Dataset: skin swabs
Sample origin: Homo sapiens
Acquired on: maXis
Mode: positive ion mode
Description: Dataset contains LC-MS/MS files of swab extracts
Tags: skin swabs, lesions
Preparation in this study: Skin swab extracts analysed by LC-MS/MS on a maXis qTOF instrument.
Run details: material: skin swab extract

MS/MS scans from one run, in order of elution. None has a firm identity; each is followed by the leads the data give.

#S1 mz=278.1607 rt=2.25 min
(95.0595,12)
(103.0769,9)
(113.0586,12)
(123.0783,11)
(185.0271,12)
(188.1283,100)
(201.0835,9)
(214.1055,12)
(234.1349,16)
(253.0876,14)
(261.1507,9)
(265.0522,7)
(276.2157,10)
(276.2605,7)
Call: Tentative formulas, best first: C12H24NO6+ (score 0.33, explains 44%).

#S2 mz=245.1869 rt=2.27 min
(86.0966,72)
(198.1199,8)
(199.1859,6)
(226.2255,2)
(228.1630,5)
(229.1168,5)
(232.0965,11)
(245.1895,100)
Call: Tentative formulas, best first: C12H25N2O3+ (score 0.17, explains 36%). Low-mass fragments fit 86.0966 C5H12N+.

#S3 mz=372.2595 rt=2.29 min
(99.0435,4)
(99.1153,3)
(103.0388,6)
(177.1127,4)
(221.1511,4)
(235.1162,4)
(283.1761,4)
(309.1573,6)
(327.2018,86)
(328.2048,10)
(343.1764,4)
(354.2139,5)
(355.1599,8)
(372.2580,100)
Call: Losses from the precursor: C2H7N to 327.2018. Low-mass fragments fit 103.0388 C4H7O3+.

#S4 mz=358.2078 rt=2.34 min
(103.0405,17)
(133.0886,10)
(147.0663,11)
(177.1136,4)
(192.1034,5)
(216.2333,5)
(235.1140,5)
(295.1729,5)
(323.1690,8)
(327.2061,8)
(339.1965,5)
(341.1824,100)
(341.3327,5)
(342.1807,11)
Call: Fragments: 342.1807 C14H24N5O5+, 341.1824 C15H25N4O5+, 323.1690 C15H23N4O4+, 192.1034 C11H14NO2+, 103.0405 C4H7O3+. Likely formula C15H27N5O5 ([M+H]+, ion C15H28N5O5+). Estimated probability 0.81.

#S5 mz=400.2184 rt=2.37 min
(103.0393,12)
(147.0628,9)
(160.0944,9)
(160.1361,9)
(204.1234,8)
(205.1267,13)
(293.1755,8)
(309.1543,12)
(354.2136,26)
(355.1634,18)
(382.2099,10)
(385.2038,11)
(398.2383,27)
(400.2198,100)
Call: Losses from the precursor: H2O to 382.2099, C2H7N to 355.1634, CH2O2 to 354.2136, C3H9NO2 to 309.1543.

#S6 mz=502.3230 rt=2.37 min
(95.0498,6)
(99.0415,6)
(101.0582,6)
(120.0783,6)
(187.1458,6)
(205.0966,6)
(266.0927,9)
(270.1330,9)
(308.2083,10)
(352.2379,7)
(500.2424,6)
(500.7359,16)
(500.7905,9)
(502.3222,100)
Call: No confident match or formula.

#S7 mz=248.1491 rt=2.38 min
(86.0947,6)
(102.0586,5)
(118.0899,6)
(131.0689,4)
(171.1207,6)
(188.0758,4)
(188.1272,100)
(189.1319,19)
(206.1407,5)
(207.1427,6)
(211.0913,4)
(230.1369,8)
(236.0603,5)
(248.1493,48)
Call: Likely formula C11H21NO5 ([M+H]+, ion C11H22NO5+). A better scan would help confirm this. Estimated probability 0.78.

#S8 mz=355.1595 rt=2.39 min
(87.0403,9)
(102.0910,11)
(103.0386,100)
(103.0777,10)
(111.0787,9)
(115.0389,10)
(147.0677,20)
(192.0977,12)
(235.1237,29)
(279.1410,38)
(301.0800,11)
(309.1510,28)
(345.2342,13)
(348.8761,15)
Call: Low-mass fragments fit 103.0386 C4H7O3+.

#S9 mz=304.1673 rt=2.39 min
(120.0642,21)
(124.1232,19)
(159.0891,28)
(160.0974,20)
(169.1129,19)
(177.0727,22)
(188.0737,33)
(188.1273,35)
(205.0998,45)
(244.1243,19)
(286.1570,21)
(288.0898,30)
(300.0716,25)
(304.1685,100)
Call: Tentative composition C16H22N3O3+. A better scan would help confirm this.

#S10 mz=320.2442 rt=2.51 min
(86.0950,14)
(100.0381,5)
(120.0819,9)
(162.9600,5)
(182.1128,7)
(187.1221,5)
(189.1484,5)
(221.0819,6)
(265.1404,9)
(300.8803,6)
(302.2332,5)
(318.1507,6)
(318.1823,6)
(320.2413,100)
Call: Losses from the precursor: H2O to 302.2332. Low-mass fragments fit 86.0950 C5H12N+.

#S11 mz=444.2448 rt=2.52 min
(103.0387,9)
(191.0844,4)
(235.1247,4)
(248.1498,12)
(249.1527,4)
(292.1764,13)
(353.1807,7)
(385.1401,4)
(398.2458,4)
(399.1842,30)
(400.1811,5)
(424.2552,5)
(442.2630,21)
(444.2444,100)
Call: Losses from the precursor: C2H7N to 399.1842, C3H9NO2 to 353.1807. Low-mass fragments fit 103.0387 C4H7O3+.

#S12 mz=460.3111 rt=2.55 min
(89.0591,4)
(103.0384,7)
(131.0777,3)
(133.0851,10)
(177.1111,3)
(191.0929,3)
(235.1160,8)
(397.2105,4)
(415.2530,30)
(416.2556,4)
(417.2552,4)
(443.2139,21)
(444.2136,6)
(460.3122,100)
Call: Losses from the precursor: C2H7N to 415.2530. Low-mass fragments fit 103.0384 C4H7O3+, 89.0591 C4H9O2+.

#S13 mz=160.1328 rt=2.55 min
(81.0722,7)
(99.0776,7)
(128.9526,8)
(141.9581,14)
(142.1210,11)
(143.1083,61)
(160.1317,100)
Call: Tentative composition C8H18NO2+. The call may need more than this one scan. Estimated probability 0.55.

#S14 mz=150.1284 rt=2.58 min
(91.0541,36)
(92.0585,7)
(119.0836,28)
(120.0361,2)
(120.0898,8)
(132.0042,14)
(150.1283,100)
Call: Ion formula C10H16N+; adduct and structure open. A better scan would help confirm this.

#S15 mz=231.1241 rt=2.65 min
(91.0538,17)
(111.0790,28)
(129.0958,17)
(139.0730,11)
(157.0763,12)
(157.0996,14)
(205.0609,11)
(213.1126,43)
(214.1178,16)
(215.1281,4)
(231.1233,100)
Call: Tentative formulas, best first: C11H19O5+ (score 0.53, explains 55%); C12H15N4O+ (score 0.45, explains 71%). If right, neutral C11H18O5, [M+H]+. Assuming C11H19O5+: main product ions: 213.1126 C11H17O4+, 111.0790 C7H11O+, 91.0538 C7H7+. Losses from the precursor: H2O to 213.1126.

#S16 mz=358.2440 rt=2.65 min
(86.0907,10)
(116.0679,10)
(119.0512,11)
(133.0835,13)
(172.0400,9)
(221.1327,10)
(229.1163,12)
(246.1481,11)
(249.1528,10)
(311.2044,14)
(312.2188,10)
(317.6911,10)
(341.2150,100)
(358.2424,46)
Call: No annotation.

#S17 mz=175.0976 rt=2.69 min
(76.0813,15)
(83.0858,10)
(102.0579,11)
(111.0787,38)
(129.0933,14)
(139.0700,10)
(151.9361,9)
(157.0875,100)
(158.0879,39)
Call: Peaks explained: 157.0875 C8H13O3+, 111.0787 C7H11O+, 83.0858 C6H11+. Likely formula C8H14O4 ([M+H]+, ion C8H15O4+). Estimated probability 0.80.
Candidates for C8H14O4 [M+H]+, with the chance of each: Suberic acid, O=C(O)CCCCCCC(=O)O 10%; 7-Methoxy-7-oxoheptanoic acid, COC(=O)CCCCCC(=O)O 5%; something else 85%

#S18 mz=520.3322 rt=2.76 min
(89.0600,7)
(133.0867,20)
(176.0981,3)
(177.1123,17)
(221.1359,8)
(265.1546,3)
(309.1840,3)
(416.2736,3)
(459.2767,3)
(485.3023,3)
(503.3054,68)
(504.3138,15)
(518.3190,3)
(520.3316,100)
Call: Peaks explained: 503.3054 C22H47O12+, 177.1123 C8H17O4+, 133.0867 C6H13O3+. [M+NH4]+ of C22H46O12, probably undecaethylene glycol, OCCOCCOCCOCCOCCOCCOCCOCCOCCOCCOCCO. Estimated probability 0.82.
Candidates for C22H46O12 [M+NH4]+, with the chance of each: undecaethylene glycol, OCCOCCOCCOCCOCCOCCOCCOCCOCCOCCOCCO 82%; something else 18%

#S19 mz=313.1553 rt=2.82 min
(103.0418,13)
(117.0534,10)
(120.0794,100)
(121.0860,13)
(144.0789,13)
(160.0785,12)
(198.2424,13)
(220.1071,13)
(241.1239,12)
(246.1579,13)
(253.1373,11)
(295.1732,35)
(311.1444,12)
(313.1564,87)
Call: Assigned ions: 241.1239 C16H17O2+, 121.0860 C5H13O3+, 120.0794 C8H10N+. Tentative composition C18H21N2O3+. Estimated probability 0.60.
Candidates for C18H20N2O3 [M+H]+, with the chance of each: Phe-Phe, NC(Cc1ccccc1)C(=O)NC(Cc1ccccc1)C(=O)O 34%; Cc1ccc(NC(=O)NC(Cc2ccccc2)C(=O)O)cc1C 3%; something else 63%

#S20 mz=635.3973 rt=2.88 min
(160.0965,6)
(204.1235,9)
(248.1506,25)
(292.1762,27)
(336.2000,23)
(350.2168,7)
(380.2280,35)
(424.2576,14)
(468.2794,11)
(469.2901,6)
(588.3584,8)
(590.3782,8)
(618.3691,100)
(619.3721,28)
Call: Tentative formulas, best first: C33H55N4O8+ (score 0.25, explains 100%). Losses from the precursor: NH3 to 618.3691.

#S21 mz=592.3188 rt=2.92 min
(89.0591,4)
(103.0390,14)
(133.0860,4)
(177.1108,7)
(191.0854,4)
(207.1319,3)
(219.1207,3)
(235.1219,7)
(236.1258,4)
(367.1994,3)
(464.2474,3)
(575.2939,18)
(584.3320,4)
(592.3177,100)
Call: Tentative formulas, best first: C30H46N3O9+ (score 0.21, explains 95%); C28H51NO10P+ (score 0.09, explains 95%). Losses from the precursor: NH3 to 575.2939. Low-mass fragments fit 89.0591 C4H9O2+.

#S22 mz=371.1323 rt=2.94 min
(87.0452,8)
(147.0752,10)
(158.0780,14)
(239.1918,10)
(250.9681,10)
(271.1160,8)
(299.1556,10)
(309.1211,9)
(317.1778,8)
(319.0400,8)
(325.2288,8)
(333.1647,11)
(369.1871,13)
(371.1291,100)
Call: Low-mass fragments fit 147.0752 C5H11N2O3+, 87.0452 C4H7O2+.

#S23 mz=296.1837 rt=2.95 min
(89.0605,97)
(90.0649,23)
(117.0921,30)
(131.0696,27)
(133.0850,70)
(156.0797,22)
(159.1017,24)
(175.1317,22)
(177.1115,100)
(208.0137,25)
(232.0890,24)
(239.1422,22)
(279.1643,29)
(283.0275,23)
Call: Tentative formulas, best first: C16H26NO4+ (score 0.24, explains 60%). Low-mass fragments fit 89.0605 C4H9O2+.

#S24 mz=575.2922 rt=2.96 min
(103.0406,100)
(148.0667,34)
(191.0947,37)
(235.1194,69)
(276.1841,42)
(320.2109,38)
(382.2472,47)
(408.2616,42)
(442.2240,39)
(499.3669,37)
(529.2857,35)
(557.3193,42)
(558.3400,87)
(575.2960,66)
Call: Losses from the precursor: CH2O2 to 529.2857.

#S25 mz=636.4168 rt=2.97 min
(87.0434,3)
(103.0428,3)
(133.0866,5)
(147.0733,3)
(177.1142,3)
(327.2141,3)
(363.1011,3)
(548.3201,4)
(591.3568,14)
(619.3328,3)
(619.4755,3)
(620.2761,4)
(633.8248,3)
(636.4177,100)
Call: Losses from the precursor: C2H7N to 591.3568. Low-mass fragments fit 87.0434 C4H7O2+.

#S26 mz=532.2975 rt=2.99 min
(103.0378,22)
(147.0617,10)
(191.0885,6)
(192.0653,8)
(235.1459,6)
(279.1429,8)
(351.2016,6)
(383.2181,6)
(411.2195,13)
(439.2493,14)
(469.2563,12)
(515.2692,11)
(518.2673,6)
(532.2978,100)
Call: Losses from the precursor: NH3 to 515.2692. Low-mass fragments fit 103.0378 C4H7O3+.

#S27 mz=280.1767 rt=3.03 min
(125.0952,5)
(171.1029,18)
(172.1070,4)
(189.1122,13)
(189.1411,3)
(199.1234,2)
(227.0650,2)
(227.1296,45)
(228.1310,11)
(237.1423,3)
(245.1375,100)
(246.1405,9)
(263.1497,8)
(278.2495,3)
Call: A weak lead: MG 9:1;O2, C12H22O6, [M+NH4]+. Estimated probability 0.54.

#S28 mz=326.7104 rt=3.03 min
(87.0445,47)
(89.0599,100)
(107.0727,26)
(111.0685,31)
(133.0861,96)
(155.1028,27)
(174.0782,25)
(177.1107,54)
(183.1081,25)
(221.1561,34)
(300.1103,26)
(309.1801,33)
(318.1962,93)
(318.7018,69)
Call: Low-mass fragments fit 89.0599 C4H9O2+, 87.0445 C4H7O2+.

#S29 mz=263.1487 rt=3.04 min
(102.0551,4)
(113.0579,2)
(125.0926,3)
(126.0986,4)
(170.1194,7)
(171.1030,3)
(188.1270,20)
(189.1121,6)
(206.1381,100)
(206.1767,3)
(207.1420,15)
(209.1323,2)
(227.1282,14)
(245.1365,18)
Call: Tentative composition C12H23O6+. A better scan would help confirm this. Much of the strong signal is not assigned to this ion.
